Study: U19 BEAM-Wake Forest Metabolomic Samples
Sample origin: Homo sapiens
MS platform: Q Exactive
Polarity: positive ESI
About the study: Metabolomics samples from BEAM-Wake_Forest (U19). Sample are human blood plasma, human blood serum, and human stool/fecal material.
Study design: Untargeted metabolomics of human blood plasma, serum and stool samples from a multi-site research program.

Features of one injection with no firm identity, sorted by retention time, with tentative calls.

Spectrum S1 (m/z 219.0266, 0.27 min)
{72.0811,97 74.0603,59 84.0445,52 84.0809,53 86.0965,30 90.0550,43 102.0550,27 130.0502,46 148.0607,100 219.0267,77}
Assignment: Low-mass fragments fit 130.0502 C5H8NO3+, 102.0550 C4H8NO2+, 90.0550 C3H8NO2+, 84.0445 C4H6NO+, 74.0603 C3H8NO+.

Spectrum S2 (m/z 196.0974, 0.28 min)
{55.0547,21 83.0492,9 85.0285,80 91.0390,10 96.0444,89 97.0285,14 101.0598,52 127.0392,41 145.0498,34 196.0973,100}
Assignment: Formula candidates: C10H14NO3+ (score 0.90, explains 72%). If right, neutral C10H13NO3, [M+H]+. Under C10H14NO3+: main product ions: 127.0392 C6H7O3+, 101.0598 C5H9O2+, 97.0285 C5H5O2+, 96.0444 C5H6NO+, 85.0285 C4H5O2+, 55.0547 C4H7+.

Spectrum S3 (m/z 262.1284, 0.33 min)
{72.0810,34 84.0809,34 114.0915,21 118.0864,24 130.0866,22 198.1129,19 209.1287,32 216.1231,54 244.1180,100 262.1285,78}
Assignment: Losses from the precursor: H2O to 244.1180, CH2O2 to 216.1231, CH2O2 + H2O to 198.1129, C5H8O4 to 130.0866. Composition C11H20NO6+; not identified further. This scan alone may not settle the call. Estimated probability 0.97.

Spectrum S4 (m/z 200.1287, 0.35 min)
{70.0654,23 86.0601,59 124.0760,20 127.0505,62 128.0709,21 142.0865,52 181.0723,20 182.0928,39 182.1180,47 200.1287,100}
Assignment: Losses from the precursor: H2O to 182.1180. Composition C10H18NO3+; not identified further. Estimated probability 0.98.

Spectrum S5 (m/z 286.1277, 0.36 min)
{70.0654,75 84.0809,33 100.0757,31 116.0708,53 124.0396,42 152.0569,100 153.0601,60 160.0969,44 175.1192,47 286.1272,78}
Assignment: Low-mass fragments fit 160.0969 C7H14NO3+, 124.0396 C6H6NO2+, 116.0708 C5H10NO2+, 100.0757 C5H10NO+, 84.0809 C5H10N+, 70.0654 C4H8N+.

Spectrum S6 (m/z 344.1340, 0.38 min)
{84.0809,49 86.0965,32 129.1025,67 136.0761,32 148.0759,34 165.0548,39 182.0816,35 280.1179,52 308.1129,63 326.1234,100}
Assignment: Losses from the precursor: H2O to 326.1234, 2 H2O to 308.1129, CH2O2 + H2O to 280.1179, C6H10O5 to 182.0816. Assigned ions: 326.1234 C15H20NO7+, 308.1129 C15H18NO6+, 280.1179 C14H18NO5+. Likely N-Fructosyl tyrosine, O=C(O)C(Cc1ccc(O)cc1)NCC1(O)OC(CO)C(O)C1O or a close isomer (C15H21NO8, [M+H]+). Estimated probability 0.87.
Chance of each structure for C15H21NO8 [M+H]+: N-Fructosyl tyrosine, O=C(O)C(Cc1ccc(O)cc1)NCC1(O)OC(CO)C(O)C1O (27%); N-(1-deoxy-fructopyranos-1-yl)-tyrosine betaine, O=C(O)C(Cc1ccc(O)cc1)NCC1(O)OCC(O)C(O)C1O (15%); O=C(O)C(Cc1ccc(O)cc1)NCC(=O)C(O)C(O)C(O)CO (3%); not listed (55%)

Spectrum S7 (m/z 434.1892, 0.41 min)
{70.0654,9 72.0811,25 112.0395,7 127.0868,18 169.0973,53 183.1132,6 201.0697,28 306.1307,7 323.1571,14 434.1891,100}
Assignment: Fragments: 169.0973 C8H13N2O2+, 72.0811 C4H10N+. C17H32N5O4S2+; most likely C17H31N5O4S2 as [M+H]+. No structure assigned. Estimated probability 0.87.

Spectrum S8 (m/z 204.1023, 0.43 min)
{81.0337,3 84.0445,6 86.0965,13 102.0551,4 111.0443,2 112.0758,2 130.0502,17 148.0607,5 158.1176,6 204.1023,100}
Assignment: Best ion formula, uncertain: C12H14NO2+. This scan alone may not settle the call.
